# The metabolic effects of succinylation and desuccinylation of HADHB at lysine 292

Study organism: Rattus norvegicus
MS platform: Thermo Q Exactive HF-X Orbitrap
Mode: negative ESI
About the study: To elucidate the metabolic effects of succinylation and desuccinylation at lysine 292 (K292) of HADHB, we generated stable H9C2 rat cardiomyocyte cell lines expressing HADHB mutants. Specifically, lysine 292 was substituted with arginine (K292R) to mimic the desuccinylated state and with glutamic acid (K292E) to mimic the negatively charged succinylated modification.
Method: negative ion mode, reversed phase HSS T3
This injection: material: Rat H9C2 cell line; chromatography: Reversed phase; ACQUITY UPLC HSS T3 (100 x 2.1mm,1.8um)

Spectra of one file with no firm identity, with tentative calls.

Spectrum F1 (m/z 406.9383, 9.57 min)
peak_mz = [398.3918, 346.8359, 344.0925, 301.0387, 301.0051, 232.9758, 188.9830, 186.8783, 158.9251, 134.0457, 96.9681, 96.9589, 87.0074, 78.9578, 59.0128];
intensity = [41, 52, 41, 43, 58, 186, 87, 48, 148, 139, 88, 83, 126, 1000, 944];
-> Likely inorganic or metal-containing ion. Estimated probability 0.80.

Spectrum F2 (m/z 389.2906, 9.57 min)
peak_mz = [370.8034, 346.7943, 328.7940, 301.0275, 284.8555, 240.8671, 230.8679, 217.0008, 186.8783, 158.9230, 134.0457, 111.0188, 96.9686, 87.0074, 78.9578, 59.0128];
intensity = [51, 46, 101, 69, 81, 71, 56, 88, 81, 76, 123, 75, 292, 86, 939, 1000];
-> By mass alone: 111.0188 C4H3N2O2-, 87.0074 C3H3O3-, 59.0128 C2H3O2-. Formula: undetermined. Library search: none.

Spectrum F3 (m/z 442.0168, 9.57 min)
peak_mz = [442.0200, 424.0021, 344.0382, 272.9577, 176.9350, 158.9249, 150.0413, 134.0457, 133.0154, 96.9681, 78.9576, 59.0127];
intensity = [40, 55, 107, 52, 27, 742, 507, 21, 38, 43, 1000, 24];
annotation = ["", "C10H12N5O10P2-", "C10H11N5O7P-", "", "", "", "C5H4N5O-", "", "", "H2O4P- dihydrogen phosphate", "O3P- metaphosphate", ""]
-> [M-H]- of C10H15N5O11P2, probably Guanosine diphosphate, Nc1nc(=O)c2ncn(C3OC(COP(=O)(O)OP(=O)(O)O)C(O)C3O)c2[nH]1. Class: Purine nucleotides. Estimated probability 0.83.
Chance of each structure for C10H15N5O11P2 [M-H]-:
Guanosine diphosphate, Nc1nc(=O)c2ncn(C3OC(COP(=O)(O)OP(=O)(O)O)C(O)C3O)c2[nH]1 0.83
not listed 0.17

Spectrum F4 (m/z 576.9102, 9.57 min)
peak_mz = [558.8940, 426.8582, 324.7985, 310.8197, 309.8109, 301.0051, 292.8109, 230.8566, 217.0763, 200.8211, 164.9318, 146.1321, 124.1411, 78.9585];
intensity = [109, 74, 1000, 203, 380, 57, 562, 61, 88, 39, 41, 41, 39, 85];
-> Likely inorganic or metal-containing ion. Estimated probability 0.80.

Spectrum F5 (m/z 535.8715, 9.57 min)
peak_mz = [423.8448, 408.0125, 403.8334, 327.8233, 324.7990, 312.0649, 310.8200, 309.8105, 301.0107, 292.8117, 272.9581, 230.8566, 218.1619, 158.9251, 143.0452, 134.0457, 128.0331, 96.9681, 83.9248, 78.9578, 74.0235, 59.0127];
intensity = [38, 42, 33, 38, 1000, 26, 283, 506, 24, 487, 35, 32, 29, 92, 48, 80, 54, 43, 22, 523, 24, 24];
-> Likely inorganic or metal-containing ion. Estimated probability 0.80.

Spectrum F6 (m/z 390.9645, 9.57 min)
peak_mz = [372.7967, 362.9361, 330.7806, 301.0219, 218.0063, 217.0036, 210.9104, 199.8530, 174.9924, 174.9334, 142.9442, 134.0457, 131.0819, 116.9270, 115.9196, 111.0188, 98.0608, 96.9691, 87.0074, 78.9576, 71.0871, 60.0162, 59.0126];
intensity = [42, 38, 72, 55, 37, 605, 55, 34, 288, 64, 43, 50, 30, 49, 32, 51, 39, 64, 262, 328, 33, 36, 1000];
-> By mass alone: 111.0188 C4H3N2O2-, 87.0074 C3H3O3-. Formula: undetermined. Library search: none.

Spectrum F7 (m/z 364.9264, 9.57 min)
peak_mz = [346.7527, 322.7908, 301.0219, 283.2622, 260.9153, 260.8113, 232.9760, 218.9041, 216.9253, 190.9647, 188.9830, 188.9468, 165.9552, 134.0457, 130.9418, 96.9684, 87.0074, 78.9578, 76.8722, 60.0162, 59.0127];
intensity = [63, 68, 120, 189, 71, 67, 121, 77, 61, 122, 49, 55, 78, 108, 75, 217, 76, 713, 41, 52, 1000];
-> Likely inorganic or metal-containing ion. Estimated probability 0.80.

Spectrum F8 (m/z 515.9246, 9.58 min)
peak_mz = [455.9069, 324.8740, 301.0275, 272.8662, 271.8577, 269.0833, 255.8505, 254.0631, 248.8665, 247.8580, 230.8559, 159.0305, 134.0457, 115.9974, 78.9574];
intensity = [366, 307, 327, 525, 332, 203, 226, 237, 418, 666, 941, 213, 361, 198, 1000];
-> Likely inorganic or metal-containing ion. Estimated probability 0.80.

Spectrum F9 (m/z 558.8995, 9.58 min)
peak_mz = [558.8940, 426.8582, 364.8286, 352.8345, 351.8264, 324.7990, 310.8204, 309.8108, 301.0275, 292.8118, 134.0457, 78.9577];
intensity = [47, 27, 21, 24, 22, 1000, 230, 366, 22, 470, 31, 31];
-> Likely inorganic or metal-containing ion. Estimated probability 0.80.

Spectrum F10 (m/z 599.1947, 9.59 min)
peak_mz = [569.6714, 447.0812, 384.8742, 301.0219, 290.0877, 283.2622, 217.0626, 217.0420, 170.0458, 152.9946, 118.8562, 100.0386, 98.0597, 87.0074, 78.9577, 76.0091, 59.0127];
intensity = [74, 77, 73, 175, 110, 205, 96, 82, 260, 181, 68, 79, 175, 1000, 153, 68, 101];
annotation = ["", "", "", "", "C14H14N2O5-•", "", "", "", "", "", "", "", "C5H8NO-", "C3H3O3-", "", "", "C2H3O2-"]
-> [M-H]- of C22H36N2O17; a weak lead is alpha-Neu5Ac-(2->8)-Neu5Ac, CC(=O)NC1C(O)CC(OC(CO)C(O)C2OC(O)(C(=O)O)CC(O)C2NC(C)=O)(C(=O)O)OC1C(O)C(O)CO or something close to it. Class: Organooxygen compounds. Estimated probability 0.51.
Chance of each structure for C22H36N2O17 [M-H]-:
alpha-Neu5Ac-(2->8)-Neu5Ac, CC(=O)NC1C(O)CC(OC(CO)C(O)C2OC(O)(C(=O)O)CC(O)C2NC(C)=O)(C(=O)O)OC1C(O)C(O)CO 0.30
alpha-NeuNAc-(2->9)-NeuNAc, CC(=O)NC1C(O)CC(O)(C(=O)O)OC1C(O)C(O)COC1(C(=O)O)CC(O)C(NC(C)=O)C(C(O)C(O)CO)O1 0.21
CC(=O)NC(C(O)CC(=O)C(=O)O)C(O)C(O)C(CO)OC1(C(=O)O)CC(O)C(NC(C)=O)C(C(O)C(O)CO)O1 0.06
CC(=O)NC1C(O)CC(O)(C(=O)OC2(C(=O)O)CC(O)C(NC(C)=O)C(C(O)C(O)CO)O2)OC1C(O)C(O)CO 0.03
not listed 0.40

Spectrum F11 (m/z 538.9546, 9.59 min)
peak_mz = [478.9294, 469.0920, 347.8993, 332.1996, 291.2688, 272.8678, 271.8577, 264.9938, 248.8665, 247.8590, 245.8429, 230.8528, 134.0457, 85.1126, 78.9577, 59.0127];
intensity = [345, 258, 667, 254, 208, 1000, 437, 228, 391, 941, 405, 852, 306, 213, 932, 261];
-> Likely inorganic or metal-containing ion. Estimated probability 0.80.

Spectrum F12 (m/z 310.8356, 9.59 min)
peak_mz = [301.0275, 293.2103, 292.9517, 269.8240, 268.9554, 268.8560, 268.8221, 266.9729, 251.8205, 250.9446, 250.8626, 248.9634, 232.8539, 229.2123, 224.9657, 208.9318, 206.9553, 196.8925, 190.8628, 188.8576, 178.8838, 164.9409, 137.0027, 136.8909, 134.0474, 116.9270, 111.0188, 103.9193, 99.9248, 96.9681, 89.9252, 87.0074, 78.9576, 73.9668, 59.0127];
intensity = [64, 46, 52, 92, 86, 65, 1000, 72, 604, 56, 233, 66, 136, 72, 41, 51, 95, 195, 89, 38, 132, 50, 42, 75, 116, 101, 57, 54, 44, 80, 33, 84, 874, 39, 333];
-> Likely inorganic or metal-containing ion. Estimated probability 0.80.

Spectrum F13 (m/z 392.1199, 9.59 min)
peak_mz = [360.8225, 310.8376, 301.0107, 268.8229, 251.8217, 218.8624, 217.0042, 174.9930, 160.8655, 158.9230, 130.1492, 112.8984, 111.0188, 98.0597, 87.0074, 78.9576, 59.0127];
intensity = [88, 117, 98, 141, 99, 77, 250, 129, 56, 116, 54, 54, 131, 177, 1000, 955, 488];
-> By mass alone: 111.0188 C4H3N2O2-, 59.0127 C2H3O2-. Formula: undetermined. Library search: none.

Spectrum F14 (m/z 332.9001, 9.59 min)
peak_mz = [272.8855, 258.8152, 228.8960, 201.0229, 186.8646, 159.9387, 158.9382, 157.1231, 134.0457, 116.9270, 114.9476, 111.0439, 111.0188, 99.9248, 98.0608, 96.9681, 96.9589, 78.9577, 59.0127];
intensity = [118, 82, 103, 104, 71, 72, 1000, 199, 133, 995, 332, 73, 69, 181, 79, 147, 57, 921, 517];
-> Likely inorganic or metal-containing ion. Estimated probability 0.80.

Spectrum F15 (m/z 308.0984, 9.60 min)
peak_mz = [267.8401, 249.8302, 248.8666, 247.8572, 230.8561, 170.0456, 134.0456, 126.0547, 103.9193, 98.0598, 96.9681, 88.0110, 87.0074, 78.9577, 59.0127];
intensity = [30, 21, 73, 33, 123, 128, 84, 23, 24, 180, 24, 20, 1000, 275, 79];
annotation = ["", "", "", "", "", "", "C4H8NO4-", "", "", "C5H8NO-", "", "", "C3H3O3-", "", "C2H3O2-"]
-> [M-H]- of C11H19NO9; probably N-acetylneuraminate, CC(=O)NC1C(O)CC(O)(C(=O)O)OC1C(O)C(O)CO or a near isomer. Class: Organooxygen compounds. Estimated probability 0.70.
Chance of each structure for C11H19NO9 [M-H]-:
N-acetylneuraminate, CC(=O)NC1C(O)CC(O)(C(=O)O)OC1C(O)C(O)CO 0.31
Aceneuramic acid, CC(=O)NC(C(O)CC(=O)C(=O)O)C(O)C(O)C(O)CO 0.25
CC(=O)NC(O)(CC(=O)C(=O)O)CC(O)C(O)C(O)CO 0.07
CC(=O)NC1C(O)CC2(OC1C(O)C(O)CO)OC2(O)O 0.07
O=CCNC(C(O)CC(=O)C(=O)O)C(O)C(O)C(O)CO 0.04
not listed 0.26

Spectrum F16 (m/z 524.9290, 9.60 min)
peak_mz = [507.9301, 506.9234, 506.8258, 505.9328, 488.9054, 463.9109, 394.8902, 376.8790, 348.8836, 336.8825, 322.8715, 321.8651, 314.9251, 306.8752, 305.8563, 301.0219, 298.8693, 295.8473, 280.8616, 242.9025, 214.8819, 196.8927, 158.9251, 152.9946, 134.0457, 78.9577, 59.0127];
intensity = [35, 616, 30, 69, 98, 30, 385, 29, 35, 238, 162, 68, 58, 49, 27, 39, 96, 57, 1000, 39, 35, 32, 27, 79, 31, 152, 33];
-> Likely inorganic or metal-containing ion. Estimated probability 0.80.
